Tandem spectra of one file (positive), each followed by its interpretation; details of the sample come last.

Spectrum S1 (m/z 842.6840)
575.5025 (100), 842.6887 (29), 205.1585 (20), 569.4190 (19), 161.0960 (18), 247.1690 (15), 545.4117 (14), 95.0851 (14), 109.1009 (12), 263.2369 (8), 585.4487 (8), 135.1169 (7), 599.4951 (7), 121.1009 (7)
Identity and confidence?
Fragments with one fitting formula: 135.1169 C10H15+, 121.1009 C9H13+, 109.1009 C8H13+, 95.0851 C7H11+. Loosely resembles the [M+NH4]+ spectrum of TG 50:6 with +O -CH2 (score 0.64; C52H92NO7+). Elutes at 1536 s.

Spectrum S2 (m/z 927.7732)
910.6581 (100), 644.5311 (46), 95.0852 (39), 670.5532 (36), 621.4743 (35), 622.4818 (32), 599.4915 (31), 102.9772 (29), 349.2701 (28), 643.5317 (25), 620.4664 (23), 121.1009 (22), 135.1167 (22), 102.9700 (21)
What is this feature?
Best ion formula, uncertain: C57H103N2O7+. This ion alone may not settle the call. Elutes at 1575 s.
Peak assignments: m/z 95.0852 C7H11+; m/z 121.1009 C9H13+; m/z 135.1167 C10H15+; m/z 349.2701 C17H37N2O5+; m/z 599.4915 C38H65NO4+•; m/z 620.4664 C37H64O7+•; m/z 621.4743 C37H65O7+; m/z 622.4818 C37H66O7+•; m/z 643.5317 C41H71O5+; m/z 670.5532 C43H74O5+•

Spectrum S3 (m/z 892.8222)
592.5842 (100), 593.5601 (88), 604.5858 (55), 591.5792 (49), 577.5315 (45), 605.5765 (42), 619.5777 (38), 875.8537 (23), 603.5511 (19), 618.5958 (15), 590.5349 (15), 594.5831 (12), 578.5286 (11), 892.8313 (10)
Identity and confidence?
Best ion formula, uncertain: C56H108NO6+. What was isolated is the M+2 isotope of that ion. Elutes at 1698 s.

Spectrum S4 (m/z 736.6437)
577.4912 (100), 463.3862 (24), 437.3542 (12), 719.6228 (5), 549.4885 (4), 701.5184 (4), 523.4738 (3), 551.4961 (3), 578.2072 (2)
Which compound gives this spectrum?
Best ion formula, uncertain: C45H86NO6+. Much of the strong signal is not assigned to this ion. Elutes at 1535 s.

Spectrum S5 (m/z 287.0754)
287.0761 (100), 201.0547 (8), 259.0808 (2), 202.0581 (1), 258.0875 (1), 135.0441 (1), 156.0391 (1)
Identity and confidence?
Neutral losses: CO to 259.0808. Tentative formulas, best first: C12H15O8+ (score 0.66, explains 64%). If right, neutral C12H14O8, [M+H]+. Assuming C12H15O8+: main product ions: 259.0808 C11H15O7+, 135.0441 C8H7O2+. Elutes at 232 s.

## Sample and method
Species: Homo sapiens
Study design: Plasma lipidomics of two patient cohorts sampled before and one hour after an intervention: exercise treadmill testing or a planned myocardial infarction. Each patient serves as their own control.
Extract: modified Folch chloroform/methanol
Material: plasma
Method: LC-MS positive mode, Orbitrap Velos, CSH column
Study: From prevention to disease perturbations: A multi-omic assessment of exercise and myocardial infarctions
